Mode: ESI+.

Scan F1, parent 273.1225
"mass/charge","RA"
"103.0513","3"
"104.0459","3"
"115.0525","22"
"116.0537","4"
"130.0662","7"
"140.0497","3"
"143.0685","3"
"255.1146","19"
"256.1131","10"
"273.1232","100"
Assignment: C15H17N2O3+; most likely C15H16N2O3 as [M+H]+. No structure assigned. This scan alone may not settle the call. RT = 6.0 min.
Peak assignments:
273.1232 precursor
255.1146 C15H15N2O2+ loss of H2O
143.0685 C7H11O3+ loss of C8H6N2
140.0497 C10H6N+ loss of C5H11NO3
130.0662 C9H8N+ loss of C6H9NO3
115.0525 C9H7+ loss of C6H10N2O3
103.0513 C3H7N2O2+ loss of C12H10O

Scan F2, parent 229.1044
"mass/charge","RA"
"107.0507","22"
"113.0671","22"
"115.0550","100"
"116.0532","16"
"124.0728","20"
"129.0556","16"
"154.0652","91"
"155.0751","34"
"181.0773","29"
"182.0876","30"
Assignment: The ion at 115.0550 would be the monomer if this is a proton-bound dimer. RT = 6.0 min

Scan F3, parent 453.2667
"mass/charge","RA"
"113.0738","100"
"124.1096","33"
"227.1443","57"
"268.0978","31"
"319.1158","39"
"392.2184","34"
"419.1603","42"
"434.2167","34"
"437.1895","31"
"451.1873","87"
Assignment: Unknown. RT = 6.1 min

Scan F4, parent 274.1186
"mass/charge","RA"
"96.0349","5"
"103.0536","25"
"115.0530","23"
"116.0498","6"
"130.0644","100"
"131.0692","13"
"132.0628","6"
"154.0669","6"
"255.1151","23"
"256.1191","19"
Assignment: Best ion formula, uncertain: C14H16N3O3+. RT = 6.2 min.
Peak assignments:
130.0644 C9H8N+ loss of C5H8N2O3
116.0498 C8H6N+ loss of C6H10N2O3
115.0530 C9H7+ loss of C5H9N3O3
103.0536 C8H7+ loss of C6H9N3O3

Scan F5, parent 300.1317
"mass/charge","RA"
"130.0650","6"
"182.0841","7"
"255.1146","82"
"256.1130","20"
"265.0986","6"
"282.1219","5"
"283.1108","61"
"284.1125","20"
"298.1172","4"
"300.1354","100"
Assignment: C16H18N3O3+; most likely C16H17N3O3 as [M+H]+. No structure assigned. RT = 6.2 min

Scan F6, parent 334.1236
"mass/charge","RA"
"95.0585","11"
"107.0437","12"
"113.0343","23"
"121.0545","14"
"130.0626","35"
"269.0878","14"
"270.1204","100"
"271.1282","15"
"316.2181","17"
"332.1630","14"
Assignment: Tentative formulas, best first: C16H20N3O3S+ (64% of fragment height). Top candidate: [M+H]+ of C16H19N3O3S. Assuming C16H20N3O3S+: fragments: 270.1204 C15H16N3O2+, 269.0878 C15H13N2O3+, 113.0343 C4H5N2O2+, 107.0437 C2H7N2O3+, 95.0585 C5H7N2+. RT = 6.2 min

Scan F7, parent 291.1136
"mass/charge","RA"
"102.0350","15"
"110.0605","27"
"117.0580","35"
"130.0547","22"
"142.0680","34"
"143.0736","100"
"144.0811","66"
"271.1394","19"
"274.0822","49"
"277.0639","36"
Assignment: Best ion formula, uncertain: C18H15N2O2+. This scan alone may not settle the call. RT = 6.3 min.
Peak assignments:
274.0822 C18H12NO2+ loss of NH3
144.0811 C10H10N+ loss of C8H5NO2
110.0605 C6H8NO+ loss of C12H7NO
102.0350 C7H4N+ loss of C11H11NO2
Candidates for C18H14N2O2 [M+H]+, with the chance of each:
O=C1c2ccccc2C(=O)N1CCc1c[nH]c2ccccc12 0.13
something else 0.87

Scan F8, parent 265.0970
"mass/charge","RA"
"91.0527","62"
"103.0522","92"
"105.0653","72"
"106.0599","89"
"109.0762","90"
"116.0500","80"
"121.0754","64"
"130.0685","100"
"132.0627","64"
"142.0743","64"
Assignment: By mass alone: 109.0762 C6H9N2+. Tentative formulas, best first: C8H17N4O4S+ (91% of fragment height). RT = 6.3 min

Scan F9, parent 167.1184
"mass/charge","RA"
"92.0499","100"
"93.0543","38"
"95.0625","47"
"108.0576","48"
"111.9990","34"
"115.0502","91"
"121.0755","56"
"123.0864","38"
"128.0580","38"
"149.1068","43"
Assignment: C9H15N2O+; most likely C9H14N2O as [M+H]+. No structure assigned. Much of the strong signal is not assigned to this ion. RT = 6.3 min

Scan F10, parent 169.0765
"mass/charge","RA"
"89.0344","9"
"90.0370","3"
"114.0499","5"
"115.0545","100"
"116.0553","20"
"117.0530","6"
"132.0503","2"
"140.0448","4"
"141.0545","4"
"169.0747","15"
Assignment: [M+H]+ of C11H8N2; best candidate, uncertain: Norharman, c1ccc2c(c1)[nH]c1cnccc12. Class: Indoles and derivatives. This scan alone may not settle the call. RT = 6.3 min.
Peak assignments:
169.0747 precursor
115.0545 C9H7+ loss of C2H2N2
Candidates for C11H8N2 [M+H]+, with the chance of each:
Norharman, c1ccc2c(c1)[nH]c1cnccc12 0.55
5-Carboline, c1ccc2c(c1)[nH]c1ccncc12 0.04
something else 0.41

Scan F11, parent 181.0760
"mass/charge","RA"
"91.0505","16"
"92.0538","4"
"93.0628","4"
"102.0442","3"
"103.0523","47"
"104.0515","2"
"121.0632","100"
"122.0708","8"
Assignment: Best ion formula, uncertain: C12H9N2+. Another ion of the same compound would help confirm this. Much of the strong signal is not assigned to this ion. RT = 6.4 min

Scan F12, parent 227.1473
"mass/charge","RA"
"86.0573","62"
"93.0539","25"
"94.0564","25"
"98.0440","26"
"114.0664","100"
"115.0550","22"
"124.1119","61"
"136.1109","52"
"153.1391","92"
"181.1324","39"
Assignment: By mass alone: 153.1391 C9H17N2+, 93.0539 C3H9O3+. RT = 6.4 min

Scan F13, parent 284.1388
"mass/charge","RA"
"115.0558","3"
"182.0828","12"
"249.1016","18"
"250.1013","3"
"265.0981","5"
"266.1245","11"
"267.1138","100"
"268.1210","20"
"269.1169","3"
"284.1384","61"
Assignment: Likely metal adduct ion. RT = 6.4 min

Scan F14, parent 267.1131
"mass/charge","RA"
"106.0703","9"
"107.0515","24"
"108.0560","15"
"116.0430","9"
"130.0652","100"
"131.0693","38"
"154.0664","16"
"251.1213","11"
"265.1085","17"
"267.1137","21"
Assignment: Best ion formula, uncertain: C16H15N2O2+. RT = 6.5 min.
Peak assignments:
130.0652 C9H8N+ loss of C7H7NO2

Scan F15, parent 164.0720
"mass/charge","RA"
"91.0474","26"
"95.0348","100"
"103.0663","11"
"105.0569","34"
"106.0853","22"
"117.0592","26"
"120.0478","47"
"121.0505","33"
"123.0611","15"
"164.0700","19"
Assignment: Best ion formula, uncertain: C9H10NO2+. RT = 6.6 min

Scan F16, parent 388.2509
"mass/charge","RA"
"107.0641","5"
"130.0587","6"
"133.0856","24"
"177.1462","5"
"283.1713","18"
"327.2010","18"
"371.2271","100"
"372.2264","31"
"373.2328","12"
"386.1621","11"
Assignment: [M+NH4]+ of C16H34O9, probably Octaethylene glycol, OCCOCCOCCOCCOCCOCCOCCOCCO. This scan alone may not settle the call. RT = 6.6 min.
Peak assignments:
371.2271 C16H35O9+ loss of NH3
327.2010 C14H31O8+ loss of C2H7NO
283.1713 C12H27O7+ loss of C4H11NO2
177.1462 C9H21O3+
133.0856 C6H13O3+
Candidates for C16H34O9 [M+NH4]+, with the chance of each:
Octaethylene glycol, OCCOCCOCCOCCOCCOCCOCCOCCO 0.78
something else 0.22

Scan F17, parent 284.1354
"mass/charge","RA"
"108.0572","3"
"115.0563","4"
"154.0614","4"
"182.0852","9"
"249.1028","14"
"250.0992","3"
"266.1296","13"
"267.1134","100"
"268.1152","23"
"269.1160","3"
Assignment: Likely metal adduct ion. RT = 6.7 min

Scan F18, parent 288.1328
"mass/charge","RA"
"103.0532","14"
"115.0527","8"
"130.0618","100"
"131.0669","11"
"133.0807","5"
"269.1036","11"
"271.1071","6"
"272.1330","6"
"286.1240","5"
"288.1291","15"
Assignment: Tentative formulas, best first: C15H18N3O3+ (60% of fragment height). Top candidate: [M+H]+ of C15H17N3O3. Assuming C15H18N3O3+: main product ions: 271.1071 C15H15N2O3+, 115.0527 C9H7+, 103.0532 C8H7+. RT = 6.7 min

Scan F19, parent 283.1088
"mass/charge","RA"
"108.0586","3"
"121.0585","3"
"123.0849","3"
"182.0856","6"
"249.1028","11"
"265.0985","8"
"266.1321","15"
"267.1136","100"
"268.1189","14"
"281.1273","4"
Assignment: Best ion formula, uncertain: C14H16N2NaO3+. Another ion of the same compound would help confirm this. Much of the strong signal is not assigned to this ion. RT = 6.7 min

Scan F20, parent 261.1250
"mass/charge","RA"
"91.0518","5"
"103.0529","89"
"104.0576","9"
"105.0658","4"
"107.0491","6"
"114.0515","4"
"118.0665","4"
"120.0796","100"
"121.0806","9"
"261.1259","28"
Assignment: C14H17N2O3+; most likely C14H16N2O3 as [M+H]+. No structure assigned. RT = 6.8 min.
Peak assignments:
120.0796 C8H10N+ loss of C6H7NO3
107.0491 C7H7O+ loss of C7H10N2O2
103.0529 C8H7+ loss of C6H10N2O3

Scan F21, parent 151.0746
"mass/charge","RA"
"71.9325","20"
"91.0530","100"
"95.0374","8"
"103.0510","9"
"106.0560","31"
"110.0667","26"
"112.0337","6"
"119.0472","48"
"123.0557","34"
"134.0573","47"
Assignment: C9H11O2+; most likely C9H10O2 as [M+H]+. No structure assigned. Much of the strong signal is not assigned to this ion. RT = 6.8 min

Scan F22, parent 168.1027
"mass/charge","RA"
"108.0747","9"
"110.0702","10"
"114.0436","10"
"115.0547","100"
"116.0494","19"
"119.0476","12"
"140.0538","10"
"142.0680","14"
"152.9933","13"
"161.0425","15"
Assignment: Best ion formula, uncertain: C9H14NO2+. RT = 6.8 min.
Peak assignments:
119.0476 C8H7O+ loss of CH7NO
116.0494 C8H6N+ loss of CH8O2
115.0547 C9H7+ loss of 2 H2O + NH3
Candidates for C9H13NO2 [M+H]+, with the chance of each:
Deoxyepinephrine, CNCCc1ccc(O)c(O)c1 0.16
something else 0.84

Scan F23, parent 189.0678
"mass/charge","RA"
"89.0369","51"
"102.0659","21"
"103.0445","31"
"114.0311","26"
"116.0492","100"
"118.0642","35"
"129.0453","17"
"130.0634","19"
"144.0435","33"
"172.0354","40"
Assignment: C10H9N2O2+; most likely C10H8N2O2 as [M+H]+. No structure assigned. This scan alone may not settle the call. RT = 6.9 min.
Peak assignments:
144.0435 C9H6NO+ loss of CH3NO
130.0634 C9H8N+ loss of CHNO2
129.0453 C8H5N2+ loss of C2H4O2
118.0642 C8H8N+ loss of C2HNO2
116.0492 C8H6N+ loss of C2H3NO2
89.0369 C7H5+ loss of C3H4N2O2

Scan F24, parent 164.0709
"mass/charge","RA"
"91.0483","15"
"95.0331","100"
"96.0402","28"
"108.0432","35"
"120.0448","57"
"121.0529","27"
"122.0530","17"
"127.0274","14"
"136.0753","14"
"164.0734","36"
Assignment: C9H10NO2+; most likely C9H9NO2 as [M+H]+. No structure assigned. RT = 7.0 min

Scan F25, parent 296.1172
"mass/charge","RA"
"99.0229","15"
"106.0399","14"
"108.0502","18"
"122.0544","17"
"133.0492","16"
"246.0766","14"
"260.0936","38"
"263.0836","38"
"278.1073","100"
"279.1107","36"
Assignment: Neutral losses: H2O to 278.1073, 2 H2O to 260.0936. RT = 7.0 min

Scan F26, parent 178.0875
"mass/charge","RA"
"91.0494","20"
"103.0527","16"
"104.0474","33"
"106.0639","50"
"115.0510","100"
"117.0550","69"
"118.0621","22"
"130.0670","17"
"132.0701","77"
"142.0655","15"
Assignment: C10H12NO2+; most likely C10H11NO2 as [M+H]+. No structure assigned. Much of the strong signal is not assigned to this ion. RT = 7.1 min

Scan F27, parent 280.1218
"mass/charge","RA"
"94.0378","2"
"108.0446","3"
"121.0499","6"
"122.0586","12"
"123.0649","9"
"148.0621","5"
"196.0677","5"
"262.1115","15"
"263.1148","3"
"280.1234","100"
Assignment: C12H18N5OS+; most likely C12H17N5OS as [M+H]+. No structure assigned. RT = 7.1 min.
Peak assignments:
280.1234 precursor
262.1115 C12H16N5S+ loss of H2O
148.0621 C6H6N5+ loss of C6H12OS
123.0649 C5H7N4+ loss of C7H11NOS
122.0586 C7H8NO+ loss of C5H10N4S
121.0499 C5H5N4+ loss of C7H13NOS
108.0446 C6H6NO+ loss of C6H12N4S
94.0378 C4H4N3+ loss of C8H14N2OS
Candidates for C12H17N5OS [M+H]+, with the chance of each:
CSc1nc(NCC=C(C)CO)c2c(ncn2C)n1 0.13
something else 0.87

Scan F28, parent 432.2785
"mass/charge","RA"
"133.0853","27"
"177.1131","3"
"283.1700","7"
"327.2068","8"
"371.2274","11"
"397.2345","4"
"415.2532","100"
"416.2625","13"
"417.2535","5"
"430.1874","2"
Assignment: [M+NH4]+ of C18H38O10, probably Nonaethylene glycol, OCCOCCOCCOCCOCCOCCOCCOCCOCCO. RT = 7.1 min.
Peak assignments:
415.2532 C18H39O10+ loss of NH3
371.2274 C16H35O9+ loss of C2H7NO
133.0853 C6H13O3+
Candidates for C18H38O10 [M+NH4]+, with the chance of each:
Nonaethylene glycol, OCCOCCOCCOCCOCCOCCOCCOCCOCCO 0.84
something else 0.16

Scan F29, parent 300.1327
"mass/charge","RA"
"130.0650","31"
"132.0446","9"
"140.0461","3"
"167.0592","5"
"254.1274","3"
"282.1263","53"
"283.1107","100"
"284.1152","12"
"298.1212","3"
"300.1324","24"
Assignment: Composition C16H18N3O3+; not identified further. This scan alone may not settle the call. RT = 7.1 min

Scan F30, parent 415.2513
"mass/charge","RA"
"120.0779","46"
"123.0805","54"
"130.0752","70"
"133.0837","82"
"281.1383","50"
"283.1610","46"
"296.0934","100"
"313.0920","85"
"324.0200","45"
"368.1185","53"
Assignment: Best ion formula, uncertain: C18H39O10+. Another ion of the same compound would help confirm this. Much of the strong signal is not assigned to this ion. RT = 7.2 min

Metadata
Species: Bacteria (unidentified marine isolate)
MS platform: micrOTOF-Q II
Material: bacterial culture extract
Insecticidal activity class: C
Extract: ethyl acetate
Medium: A1 liquid medium
Method: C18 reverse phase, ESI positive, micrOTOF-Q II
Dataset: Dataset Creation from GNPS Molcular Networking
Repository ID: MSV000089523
